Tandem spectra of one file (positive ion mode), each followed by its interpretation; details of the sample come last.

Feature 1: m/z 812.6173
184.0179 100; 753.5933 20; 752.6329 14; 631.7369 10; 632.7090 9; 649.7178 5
Composition C46H87NO8P+; not identified further. A better scan would help confirm this. Some main peaks are unassigned, so the spectrum may be mixed. Retention 1248 s.

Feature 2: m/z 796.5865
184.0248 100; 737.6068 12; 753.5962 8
Best ion formula, uncertain: C45H83NO8P+. Class: Glycerophospholipids. Estimated probability 0.80. Retention 1175 s.
Peaks:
m/z 184.0248 C7H6NO5+

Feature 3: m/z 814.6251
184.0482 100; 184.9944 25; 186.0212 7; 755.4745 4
Best ion formula, uncertain: C46H87NO8P+. The selected precursor is its M+2 isotope peak. Retention 1274 s.

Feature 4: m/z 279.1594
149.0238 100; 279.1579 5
C16H23O4+; most likely C16H22O4 as [M+H]+. No structure assigned. Class: Benzene and substituted derivatives. Estimated probability 0.84. Retention 1250 s.
Candidates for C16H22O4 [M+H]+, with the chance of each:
Dibutyl phthalate, CCCCOC(=O)c1ccccc1C(=O)OCCCC: 0.27
Diisobutyl phthalate, CC(C)COC(=O)c1ccccc1C(=O)OCC(C)C: 0.06
Octyl hydrogen phthalate, CCCCCCCCOC(=O)c1ccccc1C(=O)O: 0.06
none of these: 0.61
Peaks:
m/z 279.1579 C16H23O4+ precursor
m/z 149.0238 C8H5O3+ (loss of C8H18O)

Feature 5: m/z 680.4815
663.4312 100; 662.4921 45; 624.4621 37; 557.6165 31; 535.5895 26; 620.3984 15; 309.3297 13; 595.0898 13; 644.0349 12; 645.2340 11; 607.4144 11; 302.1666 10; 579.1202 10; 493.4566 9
Best ion formula, uncertain: C42H67NO4P+. This ion alone may not settle the call. Retention 1264 s.

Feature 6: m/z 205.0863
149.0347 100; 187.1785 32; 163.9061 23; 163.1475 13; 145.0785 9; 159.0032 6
Best ion formula, uncertain: C12H13O3+. A better scan would help confirm this. Some main peaks are unassigned, so the spectrum may be mixed. Retention 1243 s.

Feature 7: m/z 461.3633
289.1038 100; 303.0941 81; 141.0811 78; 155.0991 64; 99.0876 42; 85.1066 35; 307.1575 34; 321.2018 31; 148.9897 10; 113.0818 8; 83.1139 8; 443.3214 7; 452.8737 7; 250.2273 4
Best ion formula, uncertain: C29H49O4+. A better scan would help confirm this. Some main peaks are unassigned, so the spectrum may be mixed. Retention 1175 s.

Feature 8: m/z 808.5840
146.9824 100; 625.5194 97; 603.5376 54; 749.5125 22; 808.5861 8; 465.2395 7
Best ion formula, uncertain: C44H84NNaO8P+. Class: Glycerophospholipids. Estimated probability 0.77. Retention 1244 s.
Peaks:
m/z 808.5861 C44H84NNaO8P+ precursor
m/z 749.5125 C41H75NaO8P+ (loss of C3H9N)
m/z 603.5376 C39H71O4+
m/z 465.2395 C23H39NaO6P+
m/z 146.9824 C2H5NaO4P+

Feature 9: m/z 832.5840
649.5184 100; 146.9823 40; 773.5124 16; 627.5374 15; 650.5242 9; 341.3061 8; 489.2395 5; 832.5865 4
A weak lead: PC 38:4, C46H84NO8P, [M+Na]+. Estimated probability 0.50. Retention 1229 s.
Peaks:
m/z 832.5865 C46H84NNaO8P+ precursor
m/z 773.5124 C43H75NaO8P+ (loss of C3H9N)
m/z 627.5374 C41H71O4+
m/z 489.2395 C25H39NaO6P+
m/z 341.3061 C21H41O3+
m/z 146.9823 C2H5NaO4P+

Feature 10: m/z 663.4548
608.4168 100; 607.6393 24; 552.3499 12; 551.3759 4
Likely Tris(2,4-di-tert-butylphenyl)phosphate, CC(C)(C)c1ccc(OP(=O)(Oc2ccc(C(C)(C)C)cc2C(C)(C)C)Oc2ccc(C(C)(C)C)cc2C(C)(C)C)c(C(C)(C)C)c1 (C42H63O4P, [M+H]+). Class: Organic phosphoric acids and derivatives. A better scan would help confirm this. Estimated probability 0.78. Retention 1267 s.
Candidates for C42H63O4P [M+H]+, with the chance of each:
Tris(2,4-di-tert-butylphenyl)phosphate, CC(C)(C)c1ccc(OP(=O)(Oc2ccc(C(C)(C)C)cc2C(C)(C)C)Oc2ccc(C(C)(C)C)cc2C(C)(C)C)c(C(C)(C)C)c1: 0.78
none of these: 0.22

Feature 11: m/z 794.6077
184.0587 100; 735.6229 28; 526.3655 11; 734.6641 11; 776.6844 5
Best ion formula, uncertain: C46H85NO7P+. This ion alone may not settle the call. Retention 1282 s.

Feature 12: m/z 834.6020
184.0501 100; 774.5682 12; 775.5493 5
Best ion formula, uncertain: C48H85NO8P+. A better scan would help confirm this. Estimated probability 0.75. Retention 1201 s.

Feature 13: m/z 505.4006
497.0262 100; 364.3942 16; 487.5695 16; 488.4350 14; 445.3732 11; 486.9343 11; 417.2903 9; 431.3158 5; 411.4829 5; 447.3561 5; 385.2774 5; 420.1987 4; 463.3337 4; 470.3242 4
Best ion formula, uncertain: C30H53N2O4+. A better scan would help confirm this. Retention 1286 s.

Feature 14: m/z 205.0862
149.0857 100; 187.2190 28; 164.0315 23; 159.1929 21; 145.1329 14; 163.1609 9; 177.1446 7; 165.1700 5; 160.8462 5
Best ion formula, uncertain: C12H13O3+. A better scan would help confirm this. Some main peaks are unassigned, so the spectrum may be mixed. Retention 1182 s.

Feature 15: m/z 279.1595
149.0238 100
C16H23O4+; most likely C16H22O4 as [M+H]+. No structure assigned. Class: Benzene and substituted derivatives. Estimated probability 0.90. Retention 1166 s.
Candidates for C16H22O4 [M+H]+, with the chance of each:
Dibutyl phthalate, CCCCOC(=O)c1ccccc1C(=O)OCCCC: 0.30
Diisobutyl phthalate, CC(C)COC(=O)c1ccccc1C(=O)OCC(C)C: 0.07
Octyl hydrogen phthalate, CCCCCCCCOC(=O)c1ccccc1C(=O)O: 0.07
none of these: 0.56
Peaks:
m/z 149.0238 C8H5O3+ (loss of C8H18O)

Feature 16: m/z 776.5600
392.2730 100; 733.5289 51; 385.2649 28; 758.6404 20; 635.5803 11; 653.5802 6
Probably PE 40:5, C45H80NO8P, as [M+H-H2O]+. Estimated probability 0.71. Retention 1291 s.
Peaks:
m/z 635.5803 C44H75O2+ (loss of CH4NO5P)

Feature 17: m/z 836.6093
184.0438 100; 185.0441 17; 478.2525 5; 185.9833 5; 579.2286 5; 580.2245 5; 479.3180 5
Best ion formula, uncertain: C44H86NO13+. A better scan would help confirm this. Retention 1204 s.

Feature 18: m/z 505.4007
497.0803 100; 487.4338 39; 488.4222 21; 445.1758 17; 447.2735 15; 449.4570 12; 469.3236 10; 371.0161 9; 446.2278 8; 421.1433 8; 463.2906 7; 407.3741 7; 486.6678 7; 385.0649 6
Best ion formula, uncertain: C30H53N2O4+. A better scan would help confirm this. Some main peaks are unassigned, so the spectrum may be mixed. Retention 1167 s.

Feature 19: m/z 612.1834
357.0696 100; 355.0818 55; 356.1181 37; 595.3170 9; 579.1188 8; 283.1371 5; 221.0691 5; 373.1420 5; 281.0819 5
Reads as siloxane background ion. A better scan would help confirm this. Estimated probability 0.93. Retention 1225 s.

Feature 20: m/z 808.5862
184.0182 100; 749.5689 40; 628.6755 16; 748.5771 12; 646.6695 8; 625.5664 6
Best ion formula, uncertain: C46H83NO8P+. Some main peaks are unassigned, so the spectrum may be mixed. Retention 1171 s.

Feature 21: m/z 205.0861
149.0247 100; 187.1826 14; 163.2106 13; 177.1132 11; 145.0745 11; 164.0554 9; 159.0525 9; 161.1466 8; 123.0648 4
Best ion formula, uncertain: C12H13O3+. A better scan would help confirm this. Estimated probability 0.81. Retention 1288 s.
Peaks:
m/z 149.0247 C8H5O3+ (loss of C4H8)

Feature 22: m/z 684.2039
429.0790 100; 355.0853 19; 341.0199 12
Reads as siloxane background ion. A better scan would help confirm this. Estimated probability 0.93. Retention 1296 s.

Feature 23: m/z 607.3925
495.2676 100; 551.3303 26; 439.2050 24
C38H56O4P+; most likely C38H55O4P as [M+H]+. No structure assigned. Class: Organic phosphoric acids and derivatives. Estimated probability 0.88. Retention 1260 s.
Candidates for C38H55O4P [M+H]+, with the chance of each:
CC(C)(C)c1ccc(OP(=O)(Oc2ccc(C(C)(C)C)cc2C(C)(C)C)Oc2ccc(C(C)(C)C)cc2C(C)(C)C)cc1 (in silico): 0.16
(2-tert-butylphenyl) bis(2,4-ditert-butylphenyl) phosphate, CC(C)(C)c1ccc(OP(=O)(Oc2ccccc2C(C)(C)C)Oc2ccc(C(C)(C)C)cc2C(C)(C)C)c(C(C)(C)C)c1: 0.04
none of these: 0.80
Peaks:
m/z 551.3303 C34H48O4P+ (loss of C4H8)
m/z 495.2676 C30H40O4P+ (loss of C8H16)
m/z 439.2050 C26H32O4P+ (loss of C12H24)

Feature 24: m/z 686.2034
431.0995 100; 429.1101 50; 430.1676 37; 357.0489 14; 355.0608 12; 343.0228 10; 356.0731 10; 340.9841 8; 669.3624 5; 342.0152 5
Reads as siloxane background ion. A better scan would help confirm this. Estimated probability 0.93. Retention 1299 s.

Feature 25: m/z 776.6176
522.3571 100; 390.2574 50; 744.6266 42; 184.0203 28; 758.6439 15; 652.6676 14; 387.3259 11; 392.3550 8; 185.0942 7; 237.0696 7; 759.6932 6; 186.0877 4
Best ion formula, uncertain: C43H87NO8P+. Estimated probability 0.55. Retention 1255 s.
Peaks:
m/z 522.3571 C26H53NO7P+
m/z 392.3550 C25H46NO2+
m/z 387.3259 C26H43O2+
m/z 185.0942 C6H18O4P+

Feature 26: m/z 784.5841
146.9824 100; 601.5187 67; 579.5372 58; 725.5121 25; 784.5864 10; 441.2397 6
Best ion formula, uncertain: C42H84NNaO8P+. Class: Glycerophospholipids. Estimated probability 0.63. Retention 1309 s.
Peaks:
m/z 784.5864 C42H84NNaO8P+ precursor
m/z 725.5121 C39H75NaO8P+ (loss of C3H9N)
m/z 579.5372 C37H71O4+
m/z 441.2397 C21H39NaO6P+
m/z 146.9824 C2H5NaO4P+

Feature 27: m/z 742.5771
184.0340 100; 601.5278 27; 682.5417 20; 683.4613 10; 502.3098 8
Best ion formula, uncertain: C42H81NO7P+. A better scan would help confirm this. Some main peaks are unassigned, so the spectrum may be mixed. Retention 1192 s.

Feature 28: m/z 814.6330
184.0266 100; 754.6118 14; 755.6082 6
Best ion formula, uncertain: C46H89NO8P+. A better scan would help confirm this. Retention 1318 s.

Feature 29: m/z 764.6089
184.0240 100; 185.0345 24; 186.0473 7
A weak lead: PC 34:0, C42H84NO8P, [M+H]+. The selected precursor is its M+2 isotope peak. Estimated probability 0.55. Retention 1308 s.

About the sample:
Acquired on: LTQ Velos ETD
Preparation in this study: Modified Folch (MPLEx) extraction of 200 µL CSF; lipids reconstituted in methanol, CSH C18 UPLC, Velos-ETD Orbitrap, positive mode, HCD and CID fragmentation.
Run type: pooled QC
Method: lipidomics LC-MS/MS positive mode
Dataset: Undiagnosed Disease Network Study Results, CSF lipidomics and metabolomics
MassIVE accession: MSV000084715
